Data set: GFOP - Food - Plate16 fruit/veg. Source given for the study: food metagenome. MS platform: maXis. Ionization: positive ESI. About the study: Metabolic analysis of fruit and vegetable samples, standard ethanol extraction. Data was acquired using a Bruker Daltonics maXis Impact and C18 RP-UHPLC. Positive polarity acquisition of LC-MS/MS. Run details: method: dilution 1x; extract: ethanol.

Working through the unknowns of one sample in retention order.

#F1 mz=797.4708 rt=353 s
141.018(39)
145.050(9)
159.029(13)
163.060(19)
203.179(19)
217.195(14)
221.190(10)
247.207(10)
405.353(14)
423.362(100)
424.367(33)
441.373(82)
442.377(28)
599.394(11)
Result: Tentatively Soyasaponin III, CC1(C)CC(O)C2(C)CCC3(C)C(=CCC4C5(C)CCC(OC6OC(C(=O)O)C(O)C(O)C6OC6OC(CO)C(O)C(O)C6O)C(C)(CO)C5CCC43C)C2C1 or a related isomer (C42H68O14, [M+H]+). Class: Prenol lipids. Confidence 0.69.
Structure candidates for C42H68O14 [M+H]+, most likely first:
- Soyasaponin III, CC1(C)CC(O)C2(C)CCC3(C)C(=CCC4C5(C)CCC(OC6OC(C(=O)O)C(O)C(O)C6OC6OC(CO)C(O)C(O)C6O)C(C)(CO)C5CCC43C)C2C1 0.69
- CC1(C)CC2C3=CCC4C5(C)CCC(OC6OC(C(=O)O)C(O)C(O)C6OC6OC(CO)C(O)C(O)C6O)C(C)(CO)C5CCC4(C)C3(C)CCC2(C)CC1O 0.07
- something else 0.24
Annotated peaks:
- 141.018 = C6H5O4+
- 145.050 = C6H9O4+
- 159.029 = C6H7O5+
- 163.060 = C6H11O5+
- 203.179 = C15H23+
- 217.195 = C16H25+
- 221.190 = C15H25O+
- 405.353 = C30H45+
- 423.362 = C30H47O+
- 441.373 = C30H49O2+
- 599.394 = C36H55O7+

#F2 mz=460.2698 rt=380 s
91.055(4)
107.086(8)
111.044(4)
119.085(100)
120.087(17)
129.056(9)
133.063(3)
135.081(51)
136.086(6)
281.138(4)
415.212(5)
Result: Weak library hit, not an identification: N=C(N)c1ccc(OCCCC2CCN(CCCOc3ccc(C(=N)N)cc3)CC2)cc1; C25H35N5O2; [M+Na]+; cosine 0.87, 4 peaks. Small ions: 135.081 C9H11O+, 119.085 C9H11+.

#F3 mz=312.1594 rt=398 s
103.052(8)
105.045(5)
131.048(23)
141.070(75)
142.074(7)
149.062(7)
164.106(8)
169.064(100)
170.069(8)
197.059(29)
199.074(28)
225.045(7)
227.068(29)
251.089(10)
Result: The ion is C19H22NO3+. Class: Benzodioxoles. This scan alone may not settle the call. Confidence 0.98.
Annotated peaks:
- 141.070 = C11H9+
- 169.064 = C12H9O+
- 197.059 = C13H9O2+
- 199.074 = C13H11O2+

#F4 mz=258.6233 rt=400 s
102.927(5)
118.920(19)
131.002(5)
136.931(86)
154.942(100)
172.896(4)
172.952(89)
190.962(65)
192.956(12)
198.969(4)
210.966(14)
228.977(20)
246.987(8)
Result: Reads as inorganic or metal-containing ion. Confidence 0.80.

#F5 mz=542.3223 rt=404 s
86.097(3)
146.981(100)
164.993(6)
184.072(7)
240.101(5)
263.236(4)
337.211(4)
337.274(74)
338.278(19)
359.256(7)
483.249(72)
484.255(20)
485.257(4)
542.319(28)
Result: C26H50NNaO7P+; most likely C26H50NO7P as [M+Na]+. No structure assigned. Confidence 1.00.
Annotated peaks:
- 146.981 = C2H5NaO4P+
- 164.993 = C2H7NaO5P+
- 240.101 = C15H14NO2+
- 337.274 = C21H37O3+
- 483.249 = C23H41NaO7P+
- 542.319 = C26H50NNaO7P+ precursor

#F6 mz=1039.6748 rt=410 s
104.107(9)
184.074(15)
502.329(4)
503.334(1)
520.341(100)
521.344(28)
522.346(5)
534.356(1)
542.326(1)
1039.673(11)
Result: Best ion formula, uncertain: C52H101N2O14P2+. Much of the strong signal is not assigned to this ion.

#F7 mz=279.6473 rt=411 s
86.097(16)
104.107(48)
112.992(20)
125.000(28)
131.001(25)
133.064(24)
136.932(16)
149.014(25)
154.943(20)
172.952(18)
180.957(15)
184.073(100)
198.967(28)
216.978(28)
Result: Unknown.

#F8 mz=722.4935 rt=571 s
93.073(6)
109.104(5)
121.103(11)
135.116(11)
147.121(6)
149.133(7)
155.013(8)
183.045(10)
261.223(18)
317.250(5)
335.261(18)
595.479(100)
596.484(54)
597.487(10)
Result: Small ions: 149.133 C11H17+, 135.116 C10H15+.

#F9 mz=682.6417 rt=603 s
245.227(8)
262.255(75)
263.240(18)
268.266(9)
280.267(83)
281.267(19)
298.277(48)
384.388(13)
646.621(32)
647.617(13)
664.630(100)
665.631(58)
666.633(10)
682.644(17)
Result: Losses from the precursor: H2O to 664.630, 2 H2O to 646.621.

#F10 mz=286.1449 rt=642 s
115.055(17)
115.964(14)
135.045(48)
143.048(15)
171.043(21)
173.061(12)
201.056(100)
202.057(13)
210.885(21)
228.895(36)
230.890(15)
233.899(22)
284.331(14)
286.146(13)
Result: The ion is C17H20NO3+.

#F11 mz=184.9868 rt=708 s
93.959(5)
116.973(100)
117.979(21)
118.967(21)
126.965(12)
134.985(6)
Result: Reads as inorganic or metal-containing ion. Confidence 0.80.

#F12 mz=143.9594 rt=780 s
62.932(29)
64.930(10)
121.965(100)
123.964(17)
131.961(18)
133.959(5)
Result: Reads as inorganic or metal-containing ion. Confidence 0.80.
